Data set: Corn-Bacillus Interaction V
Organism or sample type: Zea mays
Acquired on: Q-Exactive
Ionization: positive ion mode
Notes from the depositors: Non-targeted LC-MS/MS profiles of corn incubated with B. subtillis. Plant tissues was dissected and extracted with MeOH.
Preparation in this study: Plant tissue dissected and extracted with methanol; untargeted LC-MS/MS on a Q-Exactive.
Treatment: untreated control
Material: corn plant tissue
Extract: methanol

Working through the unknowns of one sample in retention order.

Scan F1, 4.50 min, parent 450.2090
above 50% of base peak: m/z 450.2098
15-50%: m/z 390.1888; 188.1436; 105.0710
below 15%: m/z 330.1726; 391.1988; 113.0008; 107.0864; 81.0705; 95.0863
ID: Neutral losses: C2H4O2 to 390.1888. Low-mass fragments fit 107.0864 C8H11+, 95.0863 C7H11+, 81.0705 C6H9+.

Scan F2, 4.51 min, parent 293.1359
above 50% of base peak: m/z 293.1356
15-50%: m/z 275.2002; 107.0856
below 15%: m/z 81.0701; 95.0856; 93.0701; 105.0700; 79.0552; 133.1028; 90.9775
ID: Tentative composition C14H22NaO5+. The call may need more than this one scan.

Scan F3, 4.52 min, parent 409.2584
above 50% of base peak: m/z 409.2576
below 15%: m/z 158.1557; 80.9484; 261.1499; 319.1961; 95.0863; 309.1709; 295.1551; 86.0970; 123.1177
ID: Low-mass fragments fit 123.1177 C9H15+, 95.0863 C7H11+, 86.0970 C5H12N+.

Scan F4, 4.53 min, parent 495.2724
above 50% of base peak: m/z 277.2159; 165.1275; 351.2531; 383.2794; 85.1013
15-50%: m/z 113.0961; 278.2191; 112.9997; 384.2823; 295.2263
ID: Low-mass fragments fit 85.1013 C6H13+.

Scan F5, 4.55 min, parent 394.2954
above 50% of base peak: m/z 268.1906 [C15H26NO3+]; 394.2959 [C23H40NO4+ precursor]
15-50%: m/z 269.1940
below 15%: m/z 180.1382 [C11H18NO+]; 268.1637
ID: Tentative composition C23H40NO4+. This scan alone may not settle the call.

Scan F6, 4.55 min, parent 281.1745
above 50% of base peak: m/z 137.0599 [C8H9O2+]
15-50%: m/z 267.1590 [C15H23O4+ loss of CH2]; 249.1483 [C15H21O3+ loss of CH4O]; 107.0857 [C8H11+]
below 15%: m/z 203.1431 [C14H19O+ loss of C2H6O3]; 185.1330 [C14H17+ loss of C2H8O4]; 138.0633; 268.1631; 81.0701 [C6H9+]; 221.1572
ID: C16H25O4+; most likely C16H24O4 as [M+H]+. No structure assigned.

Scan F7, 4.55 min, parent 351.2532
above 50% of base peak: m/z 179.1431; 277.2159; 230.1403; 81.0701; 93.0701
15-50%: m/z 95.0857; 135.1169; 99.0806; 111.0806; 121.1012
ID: Low-mass fragments fit 135.1169 C10H15+, 121.1012 C9H13+, 95.0857 C7H11+, 93.0701 C7H9+, 81.0701 C6H9+.

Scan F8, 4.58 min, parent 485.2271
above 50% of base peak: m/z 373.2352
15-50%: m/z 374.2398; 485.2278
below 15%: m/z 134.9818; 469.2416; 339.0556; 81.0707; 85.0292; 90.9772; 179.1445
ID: Low-mass fragments fit 85.0292 C4H5O2+, 81.0707 C6H9+.

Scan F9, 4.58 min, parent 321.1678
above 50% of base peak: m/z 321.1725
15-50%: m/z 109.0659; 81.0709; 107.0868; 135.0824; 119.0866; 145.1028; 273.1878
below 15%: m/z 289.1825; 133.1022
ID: Low-mass fragments fit 133.1022 C10H13+, 119.0866 C9H11+, 109.0659 C7H9O+, 81.0709 C6H9+.

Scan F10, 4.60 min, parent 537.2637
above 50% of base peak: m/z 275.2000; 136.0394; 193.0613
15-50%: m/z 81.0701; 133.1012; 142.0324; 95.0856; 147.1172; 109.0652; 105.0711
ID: Low-mass fragments fit 147.1172 C11H15+, 133.1012 C10H13+, 109.0652 C7H9O+, 95.0856 C7H11+, 81.0701 C6H9+.

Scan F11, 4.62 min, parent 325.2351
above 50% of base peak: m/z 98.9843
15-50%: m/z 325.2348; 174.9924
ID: Tentative composition C19H33O4+. This scan alone may not settle the call. Much of the strong signal is not assigned to this ion.

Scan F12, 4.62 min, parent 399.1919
above 50% of base peak: m/z 363.2145 [C19H32NaO5+ loss of HCl]
15-50%: m/z 399.1912 [C19H33ClNaO5+ precursor]; 364.2171
below 15%: m/z 345.2042; 129.0562; 111.0450 [C6H7O2+]
ID: C19H33ClNaO5+; most likely C19H33ClO5 as [M+Na]+. No structure assigned.
Structure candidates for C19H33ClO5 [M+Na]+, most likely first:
  O=C(O)CCCCCCC1C(O)CC(O)C1C(O)=CCCCCCCl, p=0.07
  O=C(O)CCCCCCC1C(O)CC(O)C1C=CC(O)CCCCCl, p=0.04
  none of these, p=0.89

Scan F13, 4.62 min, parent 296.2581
above 50% of base peak: m/z 133.0649 [C9H9O+]; 278.2477 [C18H32NO+ loss of H2O]; 232.9282
15-50%: m/z 250.9388; 204.9333
below 15%: m/z 279.2523; 95.0865 [C7H11+]; 176.9386; 84.9598; 81.0701 [C6H9+]
ID: A weak lead: SPB 18:3;O2, C18H33NO2, [M+H]+.

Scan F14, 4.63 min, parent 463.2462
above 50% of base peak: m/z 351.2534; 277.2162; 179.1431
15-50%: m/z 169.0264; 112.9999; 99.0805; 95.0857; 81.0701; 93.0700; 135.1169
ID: Low-mass fragments fit 135.1169 C10H15+, 95.0857 C7H11+, 93.0700 C7H9+, 81.0701 C6H9+.

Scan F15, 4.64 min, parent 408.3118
above 50% of base peak: m/z 286.2380 [C16H32NO3+]; 320.2949 [C21H38NO+ loss of C3H4O3]
15-50%: m/z 158.1564; 321.3036; 391.3745; 86.0610 [C4H8NO+]; 80.9489; 90.9776; 254.2150; 392.3737
ID: Tentative composition C24H42NO4+. This scan alone may not settle the call.

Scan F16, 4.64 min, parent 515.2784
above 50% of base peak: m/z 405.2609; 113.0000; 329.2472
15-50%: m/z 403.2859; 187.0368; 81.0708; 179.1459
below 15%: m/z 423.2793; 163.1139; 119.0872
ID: Low-mass fragments fit 81.0708 C6H9+.

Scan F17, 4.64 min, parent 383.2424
above 50% of base peak: m/z 137.0599 [C8H9O2+]; 277.1798 [C17H25O3+]
15-50%: m/z 295.1902 [C17H27O4+ loss of C4H8O2]; 231.1748 [C16H23O+]; 278.1836; 111.0442 [C6H7O2+]; 249.1851 [C16H25O2+]
below 15%: m/z 203.1827; 81.0701 [C6H9+]; 147.1169 [C11H15+]
ID: C21H35O6+; most likely C21H34O6 as [M+H]+. No structure assigned.

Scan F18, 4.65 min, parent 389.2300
above 50% of base peak: m/z 149.0235 [C8H5O3+]; 389.2302 [C21H34NaO5+ precursor]
below 15%: m/z 167.0341 [C8H7O4+]; 193.1223 [C12H17O2+]; 349.1746; 166.0518
ID: Tentative composition C21H34NaO5+. This ion alone may not settle the call.

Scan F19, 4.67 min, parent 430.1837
above 50% of base peak: m/z 430.1827 [C21H29NNaO7+ precursor]
15-50%: m/z 133.0650 [C9H9O+]; 119.0856 [C9H11+]; 169.0285; 90.9776
below 15%: m/z 135.0820; 394.2983; 363.2191; 226.9540; 107.0863 [C8H11+]
ID: Tentative composition C21H29NNaO7+. This ion alone may not settle the call.

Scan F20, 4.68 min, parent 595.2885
above 50% of base peak: m/z 335.2579 [C21H35O3+]
15-50%: m/z 336.2610; 95.0856 [C7H11+]; 81.0701 [C6H9+]
below 15%: m/z 93.0699 [C7H9+]; 109.1013 [C8H13+]; 79.0545 [C6H7+]; 121.1013 [C9H13+]; 107.0857 [C8H11+]; 135.1172 [C10H15+]
ID: Probably LPI 18:3, C27H47O12P, as [M+H]+.

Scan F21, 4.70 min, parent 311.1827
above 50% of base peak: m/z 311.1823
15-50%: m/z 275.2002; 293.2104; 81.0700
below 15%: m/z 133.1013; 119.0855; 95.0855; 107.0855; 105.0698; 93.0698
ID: Low-mass fragments fit 133.1013 C10H13+, 119.0855 C9H11+, 107.0855 C8H11+, 105.0698 C8H9+, 95.0855 C7H11+, 93.0698 C7H9+, 81.0700 C6H9+.

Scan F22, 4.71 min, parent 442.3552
above 50% of base peak: m/z 286.2372 [C16H32NO3+]
15-50%: m/z 287.2404; 254.2116 [C15H28NO2+]
below 15%: m/z 442.3529 [C25H48NO5+ precursor]; 136.0619; 268.2267 [C16H30NO2+]; 424.3489
ID: Tentative composition C25H48NO5+.

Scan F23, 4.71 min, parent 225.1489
above 50% of base peak: m/z 162.0075; 81.0337 [C5H5O+]; 90.9767; 193.1224 [C12H17O2+ loss of CH4O]; 84.9599
15-50%: m/z 95.0492 [C6H7O+]; 83.0856 [C6H11+]; 143.9987; 147.1169 [C11H15+ loss of C2H6O3]; 175.1119 [C12H15O+ loss of CH6O2]
ID: C13H21O3+; most likely C13H20O3 as [M+H]+. No structure assigned.
Structure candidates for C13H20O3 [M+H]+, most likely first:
  methyl 8-(furan-2-yl)octanoate, COC(=O)CCCCCCCc1ccco1, p=0.38
  none of these, p=0.62

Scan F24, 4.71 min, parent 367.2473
above 50% of base peak: m/z 367.2463 [C21H35O5+ precursor]; 275.2000 [C18H27O2+ loss of C3H8O3]
15-50%: m/z 266.1178; 81.0708 [C6H9+]; 137.0613; 349.2456; 95.0864 [C7H11+]; 133.1031; 277.1827; 105.0706 [C8H9+]
ID: Composition C21H35O5+; not identified further. This scan alone may not settle the call.

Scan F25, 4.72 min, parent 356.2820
above 50% of base peak: m/z 97.0649 [C6H9O+]
15-50%: m/z 90.9768; 220.9353; 81.0701 [C6H9+]; 93.0699 [C7H9+]; 133.1015 [C10H13+]; 107.0869; 115.0756 [C6H11O2+]; 95.0858 [C7H11+]; 79.0553 [C6H7+]
ID: Tentative composition C20H38NO4+.

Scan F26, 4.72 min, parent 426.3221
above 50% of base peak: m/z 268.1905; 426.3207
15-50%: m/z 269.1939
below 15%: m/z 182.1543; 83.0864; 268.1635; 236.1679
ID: Tentative formulas, best first: C24H44NO5+ 0.71. Assuming C24H44NO5+: fragments: 268.1905 C15H26NO3+, 182.1543 C11H20NO+, 83.0864 C6H11+.

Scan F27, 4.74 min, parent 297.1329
above 50% of base peak: m/z 133.0648 [C9H9O+]
below 15%: m/z 232.9282; 134.0683; 250.9384; 204.9335; 107.0855
ID: C15H21O6+; most likely C15H20O6 as [M+H]+. No structure assigned.

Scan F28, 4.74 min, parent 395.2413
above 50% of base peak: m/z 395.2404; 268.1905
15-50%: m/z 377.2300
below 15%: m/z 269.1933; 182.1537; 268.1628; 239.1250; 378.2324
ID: Tentative composition C20H36NaO6+. This scan alone may not settle the call.

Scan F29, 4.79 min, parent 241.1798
above 50% of base peak: m/z 81.0701 [C6H9+]; 159.1169 [C12H15+ loss of C2H10O3]; 93.0700 [C7H9+]; 135.1169 [C10H15+]; 95.0856 [C7H11+]
15-50%: m/z 149.1326 [C11H17+ loss of C3H8O3]; 177.1274 [C12H17O+ loss of C2H8O2]; 133.1013; 131.0856 [C10H11+]; 117.0700 [C9H9+]
ID: A weak lead: FA 12:2;O ethyl ester, C14H24O3, [M+H]+.

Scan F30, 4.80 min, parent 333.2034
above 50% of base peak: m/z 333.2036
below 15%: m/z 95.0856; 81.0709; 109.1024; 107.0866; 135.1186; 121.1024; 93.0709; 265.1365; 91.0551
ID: Low-mass fragments fit 107.0866 C8H11+, 95.0856 C7H11+, 93.0709 C7H9+, 91.0551 C7H7+, 81.0709 C6H9+.

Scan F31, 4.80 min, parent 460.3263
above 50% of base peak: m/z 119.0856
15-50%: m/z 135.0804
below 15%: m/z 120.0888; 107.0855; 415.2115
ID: Low-mass fragments fit 119.0856 C9H11+, 107.0855 C8H11+.

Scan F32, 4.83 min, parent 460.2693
above 50% of base peak: m/z 119.0856 [C9H11+]
15-50%: m/z 135.0804 [C9H11O+]
below 15%: m/z 120.0889; 107.0855 [C8H11+]; 415.2116 [C24H31O6+ loss of C2H7N]
ID: C26H38NO6+; most likely C26H34O6 as [M+NH4]+. No structure assigned. This scan alone may not settle the call.

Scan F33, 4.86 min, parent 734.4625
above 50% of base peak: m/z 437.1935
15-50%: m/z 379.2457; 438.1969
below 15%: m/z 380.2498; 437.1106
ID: Tentative formulas, best first: C37H69NO11P+ 0.09.

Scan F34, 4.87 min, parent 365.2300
above 50% of base peak: m/z 365.2299 [C19H34NaO5+ precursor]
below 15%: m/z 293.2103; 81.0707 [C6H9+]; 99.0814 [C6H11O+]; 275.2024 [C18H27O2+ loss of CH7NaO3]; 107.0862 [C8H11+]; 109.1022 [C8H13+]; 121.1022 [C9H13+]; 97.1020 [C7H13+]; 133.1020 [C10H13+]
ID: C19H34NaO5+; most likely C19H34O5 as [M+Na]+. No structure assigned. This ion alone may not settle the call.
